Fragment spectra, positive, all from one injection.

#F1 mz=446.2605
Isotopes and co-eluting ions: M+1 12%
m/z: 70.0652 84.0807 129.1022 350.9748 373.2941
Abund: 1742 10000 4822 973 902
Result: Likely formula C19H35N5O7 ([M+H]+, ion C19H36N5O7+). A better scan would help confirm this. Observed at 745 s. CE 50.
Annotated peaks: 70.0652 C4H8N+ | 84.0807 C5H10N+ | 129.1022 C6H13N2O+

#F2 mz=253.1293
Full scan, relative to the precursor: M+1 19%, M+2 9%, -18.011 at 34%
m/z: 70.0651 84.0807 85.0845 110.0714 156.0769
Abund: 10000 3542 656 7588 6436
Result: Likely Pro-His, O=C(O)C(Cc1cnc[nH]1)NC(=O)C1CCCN1 or a close isomer (C11H16N4O3, [M+H]+). Likely class: Carboxylic acids and derivatives. Observed at 745 s. CE 50.
Chance of each structure for C11H16N4O3 [M+H]+: Pro-His, O=C(O)C(Cc1cnc[nH]1)NC(=O)C1CCCN1 (0.76) | not listed (0.24)
Annotated peaks: 70.0651 C4H8N+ | 84.0807 C5H10N+ | 110.0714 C5H8N3+ | 156.0769 C6H10N3O2+

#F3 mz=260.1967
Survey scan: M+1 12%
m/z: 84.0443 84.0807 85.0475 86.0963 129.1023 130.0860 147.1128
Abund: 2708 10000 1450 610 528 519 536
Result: [M+H]+ of C12H25N3O3; a weak lead is H-Lys-Leu-OH, CC(C)CC(NC(=O)C(N)CCCCN)C(=O)O or something close to it. Likely class: Carboxylic acids and derivatives. Observed at 746 s. CE 50.
Chance of each structure for C12H25N3O3 [M+H]+: H-Lys-Leu-OH, CC(C)CC(NC(=O)C(N)CCCCN)C(=O)O (0.55) | Lysyl-Isoleucine, CCC(C)C(NC(=O)C(N)CCCCN)C(=O)O (0.04) | not listed (0.41)
Annotated peaks: 84.0443 C4H6NO+ | 84.0807 C5H10N+ | 86.0963 C5H12N+ | 129.1023 C6H13N2O+ | 130.0860 C6H12NO2+ | 147.1128 C6H15N2O2+

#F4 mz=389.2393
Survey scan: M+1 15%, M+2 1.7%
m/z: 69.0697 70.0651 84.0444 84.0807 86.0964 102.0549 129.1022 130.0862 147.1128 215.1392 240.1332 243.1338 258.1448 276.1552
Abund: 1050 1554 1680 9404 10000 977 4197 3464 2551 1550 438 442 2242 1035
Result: [M+H]+ of C17H32N4O6; a weak lead is glutamylleucyllysine, CC(C)CC(NC(=O)C(N)CCC(=O)O)C(=O)NC(CCCCN)C(=O)O or something close to it. Likely class: Polypeptides. Observed at 746 s. CE 50.
Chance of each structure for C17H32N4O6 [M+H]+: glutamylleucyllysine, CC(C)CC(NC(=O)C(N)CCC(=O)O)C(=O)NC(CCCCN)C(=O)O (0.21) | leucylglutamyllysine, CC(C)CC(N)C(=O)NC(CCC(=O)O)C(=O)NC(CCCCN)C(=O)O (0.09) | glutamylisoleucyllysine, CCC(C)C(NC(=O)C(N)CCC(=O)O)C(=O)NC(CCCCN)C(=O)O (0.06) | IEK, CCC(C)C(N)C(=O)NC(CCC(=O)O)C(=O)NC(CCCCN)C(=O)O (0.04) | not listed (0.60)
Annotated peaks: 69.0697 C5H9+ | 70.0651 C4H8N+ | 84.0444 C4H6NO+ | 84.0807 C5H10N+ | 86.0964 C5H12N+ | 102.0549 C4H8NO2+ | 129.1022 C6H13N2O+ | 130.0862 C6H12NO2+ | 147.1128 C6H15N2O2+ | 215.1392 C10H19N2O3+ | 240.1332 C11H18N3O3+ | 243.1338 C11H19N2O4+ | 258.1448 C11H20N3O4+ | 276.1552 C11H22N3O5+

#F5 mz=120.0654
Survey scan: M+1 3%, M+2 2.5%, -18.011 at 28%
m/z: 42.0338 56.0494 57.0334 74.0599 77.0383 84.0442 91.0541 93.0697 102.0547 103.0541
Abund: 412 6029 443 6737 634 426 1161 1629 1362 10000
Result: The ion is C4H10NO3+. Likely class: Carboxylic acids and derivatives. Observed at 746 s. CE 50.
Annotated peaks: 42.0338 C2H4N+ | 56.0494 C3H6N+ | 57.0334 C3H5O+ | 74.0599 C3H8NO+ | 84.0442 C4H6NO+ | 102.0547 C4H8NO2+

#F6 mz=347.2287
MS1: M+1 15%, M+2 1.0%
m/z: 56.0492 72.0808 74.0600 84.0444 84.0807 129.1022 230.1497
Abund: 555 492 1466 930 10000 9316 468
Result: [M+H]+ of C15H30N4O5; a weak lead is Thr-Lys-Val, CC(C)C(NC(=O)C(CCCCN)NC(=O)C(N)C(C)O)C(=O)O or something close to it. Likely class: Polypeptides. Observed at 747 s. CE 50.
Chance of each structure for C15H30N4O5 [M+H]+: Thr-Lys-Val, CC(C)C(NC(=O)C(CCCCN)NC(=O)C(N)C(C)O)C(=O)O (0.42) | not listed (0.58)
Annotated peaks: 56.0492 C3H6N+ | 72.0808 C4H10N+ | 74.0600 C3H8NO+ | 84.0444 C4H6NO+ | 84.0807 C5H10N+ | 129.1022 C6H13N2O+ | 230.1497 C10H20N3O3+

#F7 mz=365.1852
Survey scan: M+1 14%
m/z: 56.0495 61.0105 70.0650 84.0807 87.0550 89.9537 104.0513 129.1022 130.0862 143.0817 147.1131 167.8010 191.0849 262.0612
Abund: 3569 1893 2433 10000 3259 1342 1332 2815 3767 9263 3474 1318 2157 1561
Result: [M+H]+ of C14H28N4O5S; a weak lead is Ser-Met-Lys, CSCCC(NC(=O)C(N)CO)C(=O)NC(CCCCN)C(=O)O or something close to it. Likely class: Polypeptides. Observed at 747 s. CE 50.
Chance of each structure for C14H28N4O5S [M+H]+: Ser-Met-Lys, CSCCC(NC(=O)C(N)CO)C(=O)NC(CCCCN)C(=O)O (0.61) | not listed (0.39)
Annotated peaks: 56.0495 C3H6N+ | 61.0105 C2H5S+ | 70.0650 C4H8N+ | 84.0807 C5H10N+ | 87.0550 C3H7N2O+ | 129.1022 C6H13N2O+ | 130.0862 C6H12NO2+ | 143.0817 C6H11N2O2+ | 147.1131 C6H15N2O2+ | 191.0849 C7H15N2O2S+ | 262.0612 C9H14N2O5S+•

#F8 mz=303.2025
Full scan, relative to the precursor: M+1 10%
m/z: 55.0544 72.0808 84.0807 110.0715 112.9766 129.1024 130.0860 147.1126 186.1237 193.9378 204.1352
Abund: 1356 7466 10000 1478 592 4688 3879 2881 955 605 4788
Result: [M+H]+ of C13H26N4O4; a weak lead is valylglycyllysine, CC(C)C(N)C(=O)NCC(=O)NC(CCCCN)C(=O)O or something close to it. Likely class: Polypeptides. Observed at 747 s. CE 50.
Chance of each structure for C13H26N4O4 [M+H]+: valylglycyllysine, CC(C)C(N)C(=O)NCC(=O)NC(CCCCN)C(=O)O (0.64) | not listed (0.36)
Annotated peaks: 55.0544 C4H7+ | 72.0808 C4H10N+ | 84.0807 C5H10N+ | 110.0715 C5H8N3+ | 129.1024 C6H13N2O+ | 130.0860 C6H12NO2+ | 147.1126 C6H15N2O2+ | 186.1237 C8H16N3O2+

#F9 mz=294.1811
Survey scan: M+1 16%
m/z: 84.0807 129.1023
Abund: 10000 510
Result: [M+H]+ of C15H23N3O3; a weak lead is Lysylphenylalanine, NCCCCC(N)C(=O)NC(Cc1ccccc1)C(=O)O or something close to it. Likely class: Carboxylic acids and derivatives. Observed at 747 s. CE 50.
Chance of each structure for C15H23N3O3 [M+H]+: Lysylphenylalanine, NCCCCC(N)C(=O)NC(Cc1ccccc1)C(=O)O (0.35) | phenylalanyllysine, NCCCCC(NC(=O)C(N)Cc1ccccc1)C(=O)O (0.06) | not listed (0.59)
Annotated peaks: 84.0807 C5H10N+ | 129.1023 C6H13N2O+

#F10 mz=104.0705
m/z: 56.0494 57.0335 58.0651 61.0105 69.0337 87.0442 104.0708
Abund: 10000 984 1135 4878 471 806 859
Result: Likely formula C4H9NO2 ([M+H]+, ion C4H10NO2+). Observed at 748 s. CE 50.
Chance of each structure for C4H9NO2 [M+H]+: (3-aminooxetan-3-yl)methanol, NC1(CO)COC1 (0.11) | not listed (0.89)
Annotated peaks: 56.0494 C3H6N+ | 57.0335 C3H5O+ | 58.0651 C3H8N+ | 69.0337 C4H5O+ | 87.0442 C4H7O2+ | 104.0708 precursor

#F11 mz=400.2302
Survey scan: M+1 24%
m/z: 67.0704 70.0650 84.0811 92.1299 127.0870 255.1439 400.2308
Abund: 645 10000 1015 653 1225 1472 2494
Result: Best ion formula, uncertain: C16H30N7O5+. Observed at 748 s. CE 50.
Annotated peaks: 70.0650 C4H8N+ | 84.0811 C5H10N+ | 127.0870 C6H11N2O+ | 255.1439 C9H17N7O2+• | 400.2308 precursor

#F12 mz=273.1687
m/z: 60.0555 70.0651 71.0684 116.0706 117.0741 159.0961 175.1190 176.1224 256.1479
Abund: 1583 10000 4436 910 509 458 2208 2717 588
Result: Fragments with one fitting formula: 70.0651 C4H8N+. Often a marker: 70.0651 (proline immonium); isomers are possible. Formula: undetermined. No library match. The spectrum may be mixed. Observed at 748 s. CE 50.

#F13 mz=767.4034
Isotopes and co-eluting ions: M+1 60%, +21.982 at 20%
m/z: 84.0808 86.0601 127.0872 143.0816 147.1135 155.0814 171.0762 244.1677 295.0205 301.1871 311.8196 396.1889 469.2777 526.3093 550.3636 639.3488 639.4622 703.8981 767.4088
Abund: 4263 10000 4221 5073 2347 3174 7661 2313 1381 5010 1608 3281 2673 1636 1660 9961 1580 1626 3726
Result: Best ion formula, uncertain: C33H55N10O11+. Observed at 749 s. CE 50.
Annotated peaks: 84.0808 C5H10N+ | 86.0601 C4H8NO+ | 127.0872 C6H11N2O+ | 143.0816 C6H11N2O2+ | 147.1135 C6H15N2O2+ | 155.0814 C7H11N2O2+ | 171.0762 C7H11N2O3+ | 244.1677 C14H20N4+• | 396.1889 C18H22N9O2+ | 550.3636 C31H46N6O3+• | 767.4088 precursor

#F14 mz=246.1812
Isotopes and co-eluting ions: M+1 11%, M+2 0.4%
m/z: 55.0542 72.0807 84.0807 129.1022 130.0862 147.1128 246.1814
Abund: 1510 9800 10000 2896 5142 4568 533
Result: [M+H]+ of C11H23N3O3; a weak lead is Valyllysine, CC(C)C(N)C(=O)NC(CCCCN)C(=O)O or something close to it. Likely class: Carboxylic acids and derivatives. Observed at 750 s. CE 50.
Chance of each structure for C11H23N3O3 [M+H]+: Valyllysine, CC(C)C(N)C(=O)NC(CCCCN)C(=O)O (0.62) | not listed (0.38)
Annotated peaks: 55.0542 C4H7+ | 72.0807 C4H10N+ | 84.0807 C5H10N+ | 129.1022 C6H13N2O+ | 130.0862 C6H12NO2+ | 147.1128 C6H15N2O2+ | 246.1814 precursor

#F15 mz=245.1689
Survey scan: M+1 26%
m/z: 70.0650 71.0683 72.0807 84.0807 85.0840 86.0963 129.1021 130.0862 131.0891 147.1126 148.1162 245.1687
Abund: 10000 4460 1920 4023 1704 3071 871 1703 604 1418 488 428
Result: Likely formula C11H21N3O3 ([M+H]+, ion C11H22N3O3+). Likely class: Carboxylic acids and derivatives. What was isolated is the M+1 isotope of that ion. Observed at 750 s. CE 50.

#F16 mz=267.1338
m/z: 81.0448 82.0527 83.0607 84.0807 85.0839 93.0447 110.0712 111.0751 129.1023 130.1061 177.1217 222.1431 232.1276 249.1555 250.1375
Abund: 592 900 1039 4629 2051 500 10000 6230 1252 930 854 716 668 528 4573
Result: Fragments with one fitting formula: 129.1023 C6H13N2O+, 110.0712 C5H8N3+, 93.0447 C5H5N2+, 84.0807 C5H10N+, 83.0607 C4H7N2+, 81.0448 C4H5N2+. Often a marker: 110.0712 (histidine immonium), 84.0807 (lysine or pipecolate immonium); isomers are possible. Formula: undetermined. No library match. The spectrum may be mixed. Observed at 750 s. CE 50.

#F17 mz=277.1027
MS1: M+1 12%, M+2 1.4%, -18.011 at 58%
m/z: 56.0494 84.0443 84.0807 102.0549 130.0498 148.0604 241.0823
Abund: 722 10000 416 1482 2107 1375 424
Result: [M+H]+ of C10H16N2O7; a weak lead is Glu-glu, NC(CCC(=O)O)C(=O)NC(CCC(=O)O)C(=O)O or something close to it. Likely class: Carboxylic acids and derivatives. Observed at 751 s. CE 50.
Chance of each structure for C10H16N2O7 [M+H]+: Glu-glu, NC(CCC(=O)O)C(=O)NC(CCC(=O)O)C(=O)O (0.70) | .gamma.-Glutamyl-L-glutamic Acid, NC(CCC(=O)NC(CCC(=O)O)C(=O)O)C(=O)O (0.07) | not listed (0.23)
Annotated peaks: 56.0494 C3H6N+ | 84.0443 C4H6NO+ | 84.0807 C5H10N+ | 102.0549 C4H8NO2+ | 130.0498 C5H8NO3+ | 148.0604 C5H10NO4+ | 241.0823 C10H13N2O5+

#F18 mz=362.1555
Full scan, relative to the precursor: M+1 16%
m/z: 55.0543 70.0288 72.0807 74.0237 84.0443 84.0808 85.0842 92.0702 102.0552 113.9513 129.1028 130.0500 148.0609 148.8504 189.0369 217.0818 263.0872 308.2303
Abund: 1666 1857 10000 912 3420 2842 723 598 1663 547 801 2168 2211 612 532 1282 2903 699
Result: [M+H]+ of C14H23N3O8; a weak lead is Val-Asp-Glu, CC(C)C(N)C(=O)NC(CC(=O)O)C(=O)NC(CCC(=O)O)C(=O)O or something close to it. Observed at 751 s. CE 50.
Chance of each structure for C14H23N3O8 [M+H]+: Val-Asp-Glu, CC(C)C(N)C(=O)NC(CC(=O)O)C(=O)NC(CCC(=O)O)C(=O)O (0.26) | CC(C)C(N)C(=O)NC(CC(=O)NC(CCC(=O)O)C(=O)O)C(=O)O (in silico) (0.04) | not listed (0.70)
Annotated peaks: 55.0543 C4H7+ | 70.0288 C3H4NO+ | 72.0807 C4H10N+ | 74.0237 C2H4NO2+ | 84.0443 C4H6NO+ | 84.0808 C5H10N+ | 92.0702 C3H10NO2+ | 102.0552 C4H8NO2+ | 129.1028 C6H13N2O+ | 130.0500 C5H8NO3+ | 148.0609 C5H10NO4+ | 217.0818 C8H13N2O5+ | 263.0872 C9H15N2O7+

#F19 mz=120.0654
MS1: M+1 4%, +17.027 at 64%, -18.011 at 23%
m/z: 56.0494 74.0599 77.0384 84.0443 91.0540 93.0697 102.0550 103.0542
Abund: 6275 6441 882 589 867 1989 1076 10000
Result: The ion is C4H10NO3+. Likely class: Carboxylic acids and derivatives. Observed at 751 s. CE 50.
Annotated peaks: 56.0494 C3H6N+ | 74.0599 C3H8NO+ | 84.0443 C4H6NO+ | 102.0550 C4H8NO2+

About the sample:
Instrument: Thermo Orbitrap Exploris 240
Run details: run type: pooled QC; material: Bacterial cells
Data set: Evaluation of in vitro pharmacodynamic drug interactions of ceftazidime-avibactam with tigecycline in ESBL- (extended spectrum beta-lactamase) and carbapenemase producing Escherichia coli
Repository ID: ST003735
